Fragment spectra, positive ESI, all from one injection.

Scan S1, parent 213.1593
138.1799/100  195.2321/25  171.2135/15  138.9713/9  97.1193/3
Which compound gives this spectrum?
Tentative composition C11H21N2O2+. Much of the strong signal is not assigned to this ion. Eluted at 4674 s.

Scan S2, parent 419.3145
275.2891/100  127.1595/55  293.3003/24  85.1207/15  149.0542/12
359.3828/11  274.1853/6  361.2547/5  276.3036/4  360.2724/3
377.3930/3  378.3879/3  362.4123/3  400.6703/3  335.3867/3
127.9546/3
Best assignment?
Tentative composition C26H43O4+. Much of the strong signal is not assigned to this ion. Eluted at 4691 s.

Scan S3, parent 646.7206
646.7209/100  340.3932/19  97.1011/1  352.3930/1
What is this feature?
Tentative composition C45H92N+. Eluted at 4688 s.
Assigned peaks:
  97.1011 C7H13+
  340.3932 C23H50N+
  646.7209 C45H92N+ (precursor)
Ranked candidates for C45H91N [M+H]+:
  CCCCCCCCC=CCCCCCCCCCCCCN(C)CCCCCCCCCCCCCCCCCCCCCC (in silico) 0.11
  something else 0.89

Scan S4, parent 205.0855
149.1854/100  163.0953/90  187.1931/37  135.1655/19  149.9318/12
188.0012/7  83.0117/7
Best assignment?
Tentative composition C12H13O3+. A better scan would help confirm this. Much of the strong signal is not assigned to this ion. Eluted at 4686 s.

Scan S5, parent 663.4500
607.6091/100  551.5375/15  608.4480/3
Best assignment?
The ion is C42H64O4P+. A better scan would help confirm this. Much of the strong signal is not assigned to this ion. Eluted at 4699 s.

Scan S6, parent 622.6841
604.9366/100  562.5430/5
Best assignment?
Tentative composition C42H88NO+. A better scan would help confirm this. Eluted at 4674 s.

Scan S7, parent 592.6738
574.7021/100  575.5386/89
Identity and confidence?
Tentative composition C41H86N+. A better scan would help confirm this. Eluted at 4676 s.

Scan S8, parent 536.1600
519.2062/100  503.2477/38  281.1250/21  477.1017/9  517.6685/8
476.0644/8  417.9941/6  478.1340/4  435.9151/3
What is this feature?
Likely siloxane background ion. A better scan would help confirm this. Eluted at 4670 s.

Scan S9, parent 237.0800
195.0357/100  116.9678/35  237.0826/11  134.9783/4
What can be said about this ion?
Probably not a sample metabolite as such: calcium adduct ion, CaC8H21O3S+. Eluted at 4678 s.

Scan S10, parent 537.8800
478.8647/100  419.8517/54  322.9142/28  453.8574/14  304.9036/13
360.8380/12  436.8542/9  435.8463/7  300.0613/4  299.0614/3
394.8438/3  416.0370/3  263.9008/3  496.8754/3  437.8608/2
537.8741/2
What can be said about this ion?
Likely inorganic or metal-containing ion. Eluted at 4677 s.

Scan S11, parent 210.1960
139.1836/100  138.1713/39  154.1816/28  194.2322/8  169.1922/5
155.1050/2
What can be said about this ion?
Tentative composition C12H24N3+. A better scan would help confirm this. Much of the strong signal is not assigned to this ion. Eluted at 4704 s.

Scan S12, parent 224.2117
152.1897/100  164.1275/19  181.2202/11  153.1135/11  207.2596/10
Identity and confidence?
The ion is C13H26N3+. A better scan would help confirm this. Much of the strong signal is not assigned to this ion. Eluted at 4706 s.

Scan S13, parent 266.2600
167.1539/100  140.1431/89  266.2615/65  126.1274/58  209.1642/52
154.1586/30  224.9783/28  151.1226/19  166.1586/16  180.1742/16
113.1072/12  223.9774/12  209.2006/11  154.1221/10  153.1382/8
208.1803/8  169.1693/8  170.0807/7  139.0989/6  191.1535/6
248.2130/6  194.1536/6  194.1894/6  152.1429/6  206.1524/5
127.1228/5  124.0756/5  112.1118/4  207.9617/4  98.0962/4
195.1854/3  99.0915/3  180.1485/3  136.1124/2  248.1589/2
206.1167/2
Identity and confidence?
Small ions: 169.1693 C10H21N2+, 167.1539 C10H19N2+, 166.1586 C11H20N+, 154.1586 C10H20N+, 153.1382 C9H17N2+, 152.1429 C10H18N+, 151.1226 C9H15N2+, 140.1431 C9H18N+, 127.1228 C7H15N2+, 126.1274 C8H16N+, 113.1072 C6H13N2+. Formula: undetermined. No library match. Eluted at 4702 s.

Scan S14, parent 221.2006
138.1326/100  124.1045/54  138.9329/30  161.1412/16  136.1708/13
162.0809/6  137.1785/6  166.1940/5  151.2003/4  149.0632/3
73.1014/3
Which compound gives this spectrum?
Tentative composition C14H25N2+. Another ion of the same compound would help confirm this. Much of the strong signal is not assigned to this ion. Eluted at 4701 s.

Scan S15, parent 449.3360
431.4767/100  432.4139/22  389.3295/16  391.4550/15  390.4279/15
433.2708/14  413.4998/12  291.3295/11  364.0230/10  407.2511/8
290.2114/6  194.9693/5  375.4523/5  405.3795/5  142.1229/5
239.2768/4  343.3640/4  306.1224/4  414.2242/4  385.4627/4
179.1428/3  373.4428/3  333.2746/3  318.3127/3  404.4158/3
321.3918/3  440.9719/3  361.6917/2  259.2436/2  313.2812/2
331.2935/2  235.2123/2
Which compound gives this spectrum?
Tentative composition C26H45N2O4+. A better scan would help confirm this. Much of the strong signal is not assigned to this ion. Eluted at 4712 s.

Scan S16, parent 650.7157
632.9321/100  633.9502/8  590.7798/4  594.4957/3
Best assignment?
Likely inorganic or metal-containing ion. Eluted at 4706 s.

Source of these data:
Organism or sample type: Homo sapiens
MS platform: LTQ Orbitrap Velos
Time: 12 h
Method: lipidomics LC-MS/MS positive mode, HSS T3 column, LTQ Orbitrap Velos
Material: primary human airway epithelial cells
Treatment: mock infection
Project: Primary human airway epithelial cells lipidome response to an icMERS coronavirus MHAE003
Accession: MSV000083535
